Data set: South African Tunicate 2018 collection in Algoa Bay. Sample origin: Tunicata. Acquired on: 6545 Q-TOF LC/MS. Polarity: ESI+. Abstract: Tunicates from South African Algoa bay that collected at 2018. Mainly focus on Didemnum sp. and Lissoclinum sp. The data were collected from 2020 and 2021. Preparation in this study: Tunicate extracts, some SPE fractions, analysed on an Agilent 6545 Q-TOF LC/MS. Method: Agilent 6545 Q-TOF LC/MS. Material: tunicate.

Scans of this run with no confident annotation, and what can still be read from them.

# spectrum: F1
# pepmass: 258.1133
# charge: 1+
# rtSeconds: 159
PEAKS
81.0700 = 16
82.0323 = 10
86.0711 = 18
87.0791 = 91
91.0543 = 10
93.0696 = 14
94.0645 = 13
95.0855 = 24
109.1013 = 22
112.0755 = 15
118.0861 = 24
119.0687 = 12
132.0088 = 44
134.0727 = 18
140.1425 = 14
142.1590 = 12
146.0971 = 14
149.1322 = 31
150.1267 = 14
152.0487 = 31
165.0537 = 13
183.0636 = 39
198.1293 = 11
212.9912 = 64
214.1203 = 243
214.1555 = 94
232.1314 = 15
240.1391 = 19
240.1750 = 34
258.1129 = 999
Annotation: By mass alone: 146.0971 C10H12N+, 140.1425 C9H18N+, 118.0861 C5H12NO2+, 112.0755 C6H10NO+, 109.1013 C8H13+, 95.0855 C7H11+, 94.0645 C6H8N+, 93.0696 C7H9+, 86.0711 C3H8N3+, 81.0700 C6H9+.

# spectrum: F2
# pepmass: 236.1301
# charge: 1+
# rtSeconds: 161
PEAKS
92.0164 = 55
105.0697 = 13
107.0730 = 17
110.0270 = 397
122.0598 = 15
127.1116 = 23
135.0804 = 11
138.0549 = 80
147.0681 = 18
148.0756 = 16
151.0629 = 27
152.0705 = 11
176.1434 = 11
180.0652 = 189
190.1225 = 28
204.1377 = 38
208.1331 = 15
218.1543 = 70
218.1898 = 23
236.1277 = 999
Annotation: By mass alone: 127.1116 C8H15O+.

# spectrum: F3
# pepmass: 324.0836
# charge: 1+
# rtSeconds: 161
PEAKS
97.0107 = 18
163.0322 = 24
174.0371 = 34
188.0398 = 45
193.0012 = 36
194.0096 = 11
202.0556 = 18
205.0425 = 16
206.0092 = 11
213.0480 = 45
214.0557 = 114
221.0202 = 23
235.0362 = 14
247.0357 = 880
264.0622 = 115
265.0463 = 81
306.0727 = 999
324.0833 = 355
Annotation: Precursor loses H2O to 306.0727, C2H4O2 to 264.0622. Ranked ion formulas (unconfirmed): C14H18N3O2S2+ (100% of fragment height). If right, neutral C14H17N3O2S2, [M+H]+. Assuming C14H18N3O2S2+: main product ions: 306.0727 C14H16N3OS2+, 265.0463 C12H13N2OS2+, 264.0622 C12H14N3S2+, 247.0357 C12H11N2S2+, 213.0480 C12H9N2S+.
